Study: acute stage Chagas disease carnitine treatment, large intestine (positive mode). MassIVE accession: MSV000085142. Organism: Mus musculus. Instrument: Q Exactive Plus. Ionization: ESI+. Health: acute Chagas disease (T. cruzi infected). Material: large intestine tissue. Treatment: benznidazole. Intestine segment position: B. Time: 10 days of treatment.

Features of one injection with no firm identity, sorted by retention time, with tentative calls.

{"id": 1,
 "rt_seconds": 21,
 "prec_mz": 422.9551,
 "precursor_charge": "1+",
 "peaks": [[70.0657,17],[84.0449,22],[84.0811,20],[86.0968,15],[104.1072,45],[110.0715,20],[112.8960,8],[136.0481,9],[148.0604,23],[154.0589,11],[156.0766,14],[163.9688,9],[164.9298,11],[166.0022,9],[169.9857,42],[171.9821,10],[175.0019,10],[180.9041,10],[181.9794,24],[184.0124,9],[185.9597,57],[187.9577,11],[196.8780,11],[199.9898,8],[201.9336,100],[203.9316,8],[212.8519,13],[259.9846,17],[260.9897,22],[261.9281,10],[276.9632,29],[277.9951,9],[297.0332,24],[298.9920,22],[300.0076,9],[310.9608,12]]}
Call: Fragments with one fitting formula: 156.0766 C6H10N3O2+, 110.0715 C5H8N3+, 104.1072 C5H14NO+, 86.0968 C5H12N+, 84.0811 C5H10N+, 84.0449 C4H6NO+, 70.0657 C4H8N+.

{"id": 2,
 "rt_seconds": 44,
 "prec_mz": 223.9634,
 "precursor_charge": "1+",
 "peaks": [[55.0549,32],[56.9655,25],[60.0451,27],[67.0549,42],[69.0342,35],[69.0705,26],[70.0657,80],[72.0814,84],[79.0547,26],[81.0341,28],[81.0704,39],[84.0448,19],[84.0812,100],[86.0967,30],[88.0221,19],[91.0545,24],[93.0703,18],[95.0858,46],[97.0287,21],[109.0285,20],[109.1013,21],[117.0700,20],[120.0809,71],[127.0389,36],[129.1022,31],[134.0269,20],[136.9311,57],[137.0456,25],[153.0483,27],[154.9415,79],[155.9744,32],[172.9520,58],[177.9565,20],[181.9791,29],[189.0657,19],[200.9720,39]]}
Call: Unassigned.

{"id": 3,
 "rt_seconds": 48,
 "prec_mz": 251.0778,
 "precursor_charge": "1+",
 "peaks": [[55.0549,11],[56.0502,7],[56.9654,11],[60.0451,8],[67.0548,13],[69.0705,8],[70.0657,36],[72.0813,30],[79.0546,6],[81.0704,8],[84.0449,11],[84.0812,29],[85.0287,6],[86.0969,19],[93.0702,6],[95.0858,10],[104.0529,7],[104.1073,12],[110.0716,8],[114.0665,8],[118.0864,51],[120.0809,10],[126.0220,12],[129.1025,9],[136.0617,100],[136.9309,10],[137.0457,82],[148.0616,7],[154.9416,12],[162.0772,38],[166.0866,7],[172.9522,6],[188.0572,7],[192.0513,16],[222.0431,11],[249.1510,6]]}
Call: Ion formula probably C10H11N4O4+. This scan alone may not settle the call.

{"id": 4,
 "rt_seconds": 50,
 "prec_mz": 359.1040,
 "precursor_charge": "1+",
 "peaks": [[55.0549,10,"C4H7+"],[57.0706,20,"C4H9+"],[67.0549,12,"C5H7+"],[69.0706,12,"C5H9+"],[70.0293,12,"C3H4NO+"],[70.0657,76,"C4H8N+"],[71.0861,12,"C5H11+"],[72.0449,20,"C3H6NO+"],[72.0814,20,"C4H10N+"],[81.0705,12,"C6H9+"],[84.0449,21,"C4H6NO+"],[84.0812,49,"C5H10N+"],[85.1016,7,"C6H13+"],[86.0969,37,"C5H12N+"],[87.0557,16,"C3H7N2O+"],[88.0220,17,"C3H6NS+"],[88.0396,8,"C3H6NO2+"],[95.0858,16,"C7H11+"],[97.1016,8,"C7H13+"],[99.0555,8,"C4H7N2O+"],[109.1014,8,"C8H13+"],[110.0715,11],[116.0708,11,"C5H10NO2+"],[127.0325,13,"C5H7N2S+"],[129.1022,21,"C6H13N2O+"],[130.0652,9,"C9H8N+"],[132.0477,19,"C5H10NOS+"],[142.0862,11,"C7H12NO2+"],[158.0598,23,"C10H8NO+"],[176.0704,18,"C10H10NO2+ (loss of CH14NO5PS)"],[184.0970,8,"C9H14NO3+ (loss of C2H10NO4PS)"],[229.0935,9],[261.1262,100,"C11H21N2O3S+ (loss of H3PO4)"],[262.1294,11],[302.0949,9],[341.3036,13]]}
Call: Ion C11H24N2O7PS+, likely [M+H]+ of C11H23N2O7PS; structure open. Confidence 0.89.
Structure candidates for C11H23N2O7PS [M+H]+, most likely first: Phosphopantetheine, CC(C)(COP(=O)(O)O)C(O)C(=O)NCCC(=O)NCCS, p=0.47 | not listed, p=0.53

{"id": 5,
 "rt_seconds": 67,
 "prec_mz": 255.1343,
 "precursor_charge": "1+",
 "peaks": [[55.0550,57,"C4H7+"],[57.0706,68,"C4H9+ (loss of C8H10N2O4)"],[60.0451,33,"C2H6NO+ (loss of C10H13NO3)"],[67.0548,41,"C5H7+ (loss of C7H12N2O4)"],[69.0705,56,"C5H9+ (loss of C7H10N2O4)"],[70.0656,81,"C4H8N+ (loss of C8H11NO4)"],[71.0861,35,"C5H11+ (loss of C7H8N2O4)"],[81.0704,60,"C6H9+ (loss of C6H10N2O4)"],[82.0655,18,"C5H8N+ (loss of C7H11NO4)"],[83.0860,53,"C6H11+ (loss of C6H8N2O4)"],[84.0812,90,"C5H10N+ (loss of C7H9NO4)"],[84.9600,22],[88.0761,22,"C4H10NO+ (loss of C8H9NO3)"],[91.0548,18,"C7H7+ (loss of C5H12N2O4)"],[93.0705,26,"C7H9+ (loss of C5H10N2O4)"],[94.0656,17,"C6H8N+ (loss of C6H11NO4)"],[95.0858,52,"C7H11+ (loss of C5H8N2O4)"],[97.1014,23,"C7H13+ (loss of C5H6N2O4)"],[107.0859,17,"C8H11+ (loss of C4H8N2O4)"],[109.1012,24,"C8H13+ (loss of C4H6N2O4)"],[110.0714,24],[112.0506,59],[116.0708,22,"C5H10NO2+ (loss of C7H9NO2)"],[120.0808,52,"C8H10N+ (loss of C4H9NO4)"],[121.1012,28,"C9H13+ (loss of C3H6N2O4)"],[135.1169,18,"C10H15+ (loss of C2H4N2O4)"],[148.1119,100,"C10H14N+ (loss of C2H5NO4)"],[149.0590,25],[166.0860,18,"C9H12NO2+ (loss of C3H7NO2)"],[175.1227,99,"C11H15N2+ (loss of CH4O4)"],[177.0548,21,"C10H9O3+ (loss of C2H10N2O)"],[181.9792,16],[195.0643,25],[198.1124,49,"C10H16NO3+ (loss of C2H3NO)"],[219.2106,17],[255.1370,23,"C12H19N2O4+ precursor"]]}
Call: Ion formula probably C12H19N2O4+. Another ion of the same compound would help confirm this. Confidence 0.83.

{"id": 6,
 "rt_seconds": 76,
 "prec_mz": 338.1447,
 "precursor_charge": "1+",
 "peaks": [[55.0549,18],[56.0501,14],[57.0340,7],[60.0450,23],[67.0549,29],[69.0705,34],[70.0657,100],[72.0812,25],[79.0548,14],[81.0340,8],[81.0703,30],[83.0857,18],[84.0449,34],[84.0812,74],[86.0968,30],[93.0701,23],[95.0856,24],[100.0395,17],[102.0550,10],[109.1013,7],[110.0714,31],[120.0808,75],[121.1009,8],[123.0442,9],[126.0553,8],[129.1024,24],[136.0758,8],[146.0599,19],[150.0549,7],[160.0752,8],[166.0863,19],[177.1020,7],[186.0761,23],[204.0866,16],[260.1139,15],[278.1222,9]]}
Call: Tentative formulas, best first: C13H24NO9+ (91% of fragment height). If C13H24NO9+: fragment formulas: 260.1139 C11H18NO6+, 204.0866 C8H14NO5+, 186.0761 C8H12NO4+, 166.0863 C9H12NO2+, 160.0752 C10H10NO+, 150.0549 C8H8NO2+, 123.0442 C7H7O2+, 121.1009 C9H13+, 109.1013 C8H13+, 95.0856 C7H11+, 93.0701 C7H9+, 83.0857 C6H11+, 81.0703 C6H9+, 81.0340 C5H5O+, 79.0548 C6H7+, 69.0705 C5H9+, 67.0549 C5H7+, 57.0340 C3H5O+, 55.0549 C4H7+.

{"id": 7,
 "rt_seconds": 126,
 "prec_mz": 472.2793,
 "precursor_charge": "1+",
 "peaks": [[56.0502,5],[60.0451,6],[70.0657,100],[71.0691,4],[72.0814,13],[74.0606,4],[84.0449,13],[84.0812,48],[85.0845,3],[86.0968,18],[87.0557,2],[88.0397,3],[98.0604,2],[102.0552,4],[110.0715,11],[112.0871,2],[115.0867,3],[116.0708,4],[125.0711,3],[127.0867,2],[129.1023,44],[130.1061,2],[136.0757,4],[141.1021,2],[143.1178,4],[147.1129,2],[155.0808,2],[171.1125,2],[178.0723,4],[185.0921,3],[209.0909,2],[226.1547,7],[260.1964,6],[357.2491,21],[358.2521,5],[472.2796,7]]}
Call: Fragments with one fitting formula: 110.0715 C5H8N3+, 86.0968 C5H12N+, 84.0812 C5H10N+, 84.0449 C4H6NO+, 72.0814 C4H10N+, 70.0657 C4H8N+, 60.0451 C2H6NO+.

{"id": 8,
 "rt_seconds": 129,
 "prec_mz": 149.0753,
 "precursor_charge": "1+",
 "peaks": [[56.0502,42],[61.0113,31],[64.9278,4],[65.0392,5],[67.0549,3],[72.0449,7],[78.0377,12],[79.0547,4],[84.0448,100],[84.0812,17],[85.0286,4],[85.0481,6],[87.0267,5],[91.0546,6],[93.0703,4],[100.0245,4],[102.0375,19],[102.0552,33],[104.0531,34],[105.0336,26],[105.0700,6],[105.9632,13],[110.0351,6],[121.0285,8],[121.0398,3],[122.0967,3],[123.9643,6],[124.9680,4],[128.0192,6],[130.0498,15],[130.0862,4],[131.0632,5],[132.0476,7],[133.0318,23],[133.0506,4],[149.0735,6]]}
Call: Neutral losses: CH3NO to 104.0531. Fragments with one fitting formula: 84.0812 C5H10N+, 72.0449 C3H6NO+, 56.0502 C3H6N+.

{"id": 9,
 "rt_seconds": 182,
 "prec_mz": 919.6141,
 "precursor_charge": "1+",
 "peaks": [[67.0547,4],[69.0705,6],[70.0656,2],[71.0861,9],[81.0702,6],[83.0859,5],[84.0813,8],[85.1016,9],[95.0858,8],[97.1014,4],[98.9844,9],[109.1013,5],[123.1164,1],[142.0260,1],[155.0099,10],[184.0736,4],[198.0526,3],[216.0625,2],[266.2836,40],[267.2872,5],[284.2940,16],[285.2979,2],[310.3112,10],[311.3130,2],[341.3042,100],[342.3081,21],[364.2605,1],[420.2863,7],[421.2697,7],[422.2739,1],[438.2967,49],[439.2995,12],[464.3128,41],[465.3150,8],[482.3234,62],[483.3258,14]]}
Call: Fragments with one fitting formula: 95.0858 C7H11+, 85.1016 C6H13+, 84.0813 C5H10N+, 83.0859 C6H11+, 81.0702 C6H9+, 71.0861 C5H11+, 69.0705 C5H9+.

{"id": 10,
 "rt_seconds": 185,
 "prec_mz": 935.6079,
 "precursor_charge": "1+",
 "peaks": [[69.0705,11,"C5H9+"],[71.0860,28,"C5H11+"],[81.0704,14,"C6H9+"],[83.0859,10,"C6H11+"],[84.0812,15,"C5H10N+"],[85.1016,14,"C6H13+"],[86.0969,18,"C5H12N+"],[95.0857,16,"C7H11+"],[98.9845,28,"H4O4P+"],[104.1073,30,"C5H14NO+"],[124.9998,12,"C2H6O4P+"],[155.0102,20,"C3H8O5P+"],[184.0732,42,"C5H15NO4P+"],[294.3149,46,"C20H40N+"],[295.3182,35],[296.3216,11],[310.3102,10,"C20H40NO+"],[312.3254,16,"C20H42NO+"],[313.2729,87],[313.3263,11],[314.2762,15],[341.3040,100],[342.3073,26],[425.3011,13,"C23H41N2O5+"],[436.2814,37,"C21H43NO6P+"],[450.3351,14,"C23H49NO5P+"],[454.2917,57],[464.3127,41,"C23H47NO6P+"],[465.3142,11],[466.3285,41,"C23H49NO6P+"],[467.3319,43],[468.3403,50],[469.3454,14],[482.3233,68],[483.3260,16],[524.3699,13,"C26H55NO7P+"]]}
Call: Ion formula probably C44H93N2O14P2+. Another ion of the same compound would help confirm this. Confidence 0.84.

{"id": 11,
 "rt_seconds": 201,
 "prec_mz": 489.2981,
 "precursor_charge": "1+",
 "peaks": [[55.0550,15,"C4H7+"],[57.0342,10,"C3H5O+"],[57.0707,8,"C4H9+"],[67.0548,38,"C5H7+"],[69.0704,15,"C5H9+"],[79.0547,20,"C6H7+"],[81.0704,44,"C6H9+"],[83.0858,10,"C6H11+"],[86.0968,6],[91.0546,13,"C7H7+"],[93.0702,25,"C7H9+"],[95.0859,36,"C7H11+"],[98.9845,100,"H4O4P+"],[102.0916,22],[104.1071,9],[105.0700,12,"C8H9+"],[107.0858,15,"C8H11+"],[109.1014,13,"C8H13+"],[119.0859,10,"C9H11+"],[121.1013,11,"C9H13+"],[127.0155,32,"C2H8O4P+"],[131.0854,6,"C10H11+"],[133.1011,9,"C10H13+"],[135.1168,6,"C10H15+"],[146.9814,9],[148.9974,11],[155.0102,38,"C3H8O5P+"],[183.0415,53,"C5H12O5P+"],[201.0524,12,"C5H14O6P+"],[271.2424,9,"C20H31+"],[289.2513,10],[362.2756,10],[363.2886,59,"C23H39O3+ (loss of C2H7O4P)"],[364.2913,15],[431.2155,6],[445.2683,15]]}
Call: Ion C25H46O7P+, likely [M+H]+ of C25H45O7P; structure open. Likely class: Glycerophospholipids. Confidence 0.79.
Structure candidates for C25H45O7P [M+H]+, most likely first: CCC=CCC=CCC=CCCCCCCCCCC(=O)OCC(O)COP(=O)(O)OCC (in silico), p=0.16 | not listed, p=0.84

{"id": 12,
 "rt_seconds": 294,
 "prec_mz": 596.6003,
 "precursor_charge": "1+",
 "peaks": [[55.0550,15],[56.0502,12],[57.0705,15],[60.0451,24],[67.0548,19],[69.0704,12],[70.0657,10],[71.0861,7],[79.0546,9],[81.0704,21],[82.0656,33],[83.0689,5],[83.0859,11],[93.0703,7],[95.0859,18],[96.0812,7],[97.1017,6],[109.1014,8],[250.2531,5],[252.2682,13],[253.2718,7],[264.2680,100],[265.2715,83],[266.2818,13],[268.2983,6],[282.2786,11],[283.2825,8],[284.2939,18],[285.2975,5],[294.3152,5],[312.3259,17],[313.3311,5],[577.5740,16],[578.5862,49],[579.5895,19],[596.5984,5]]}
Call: Fragments with one fitting formula: 109.1014 C8H13+, 97.1017 C7H13+, 96.0812 C6H10N+, 95.0859 C7H11+, 93.0703 C7H9+, 83.0859 C6H11+, 82.0656 C5H8N+, 81.0704 C6H9+, 79.0546 C6H7+, 71.0861 C5H11+, 70.0657 C4H8N+, 69.0704 C5H9+, 67.0548 C5H7+, 60.0451 C2H6NO+, 57.0705 C4H9+, 56.0502 C3H6N+, 55.0550 C4H7+.

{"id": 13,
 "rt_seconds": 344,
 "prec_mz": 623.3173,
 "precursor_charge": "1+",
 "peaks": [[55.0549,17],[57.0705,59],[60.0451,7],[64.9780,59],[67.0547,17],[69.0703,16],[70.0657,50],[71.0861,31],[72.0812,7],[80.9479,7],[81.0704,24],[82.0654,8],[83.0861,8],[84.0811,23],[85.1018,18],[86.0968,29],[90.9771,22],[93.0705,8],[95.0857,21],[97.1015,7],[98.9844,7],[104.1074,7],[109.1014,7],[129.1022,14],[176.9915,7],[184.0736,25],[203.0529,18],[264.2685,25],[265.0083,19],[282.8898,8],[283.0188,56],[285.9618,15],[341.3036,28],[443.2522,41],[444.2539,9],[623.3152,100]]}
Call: Fragments with one fitting formula: 109.1014 C8H13+, 104.1074 C5H14NO+, 97.1015 C7H13+, 95.0857 C7H11+, 93.0705 C7H9+, 86.0968 C5H12N+, 85.1018 C6H13+, 84.0811 C5H10N+, 83.0861 C6H11+, 82.0654 C5H8N+, 81.0704 C6H9+, 72.0812 C4H10N+, 71.0861 C5H11+, 70.0657 C4H8N+, 69.0703 C5H9+, 67.0547 C5H7+, 60.0451 C2H6NO+, 57.0705 C4H9+, 55.0549 C4H7+.

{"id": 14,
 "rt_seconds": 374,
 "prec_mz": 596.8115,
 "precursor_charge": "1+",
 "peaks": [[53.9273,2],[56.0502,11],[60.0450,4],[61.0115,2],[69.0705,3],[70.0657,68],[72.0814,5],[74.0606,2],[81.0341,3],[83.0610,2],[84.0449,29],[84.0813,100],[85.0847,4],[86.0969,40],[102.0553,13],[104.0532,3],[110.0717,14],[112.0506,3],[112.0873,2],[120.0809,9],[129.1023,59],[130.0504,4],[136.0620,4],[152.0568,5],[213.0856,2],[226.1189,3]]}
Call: Fragments with one fitting formula: 120.0809 C8H10N+, 110.0717 C5H8N3+, 102.0553 C4H8NO2+, 86.0969 C5H12N+, 84.0813 C5H10N+, 84.0449 C4H6NO+, 72.0814 C4H10N+, 70.0657 C4H8N+, 56.0502 C3H6N+.
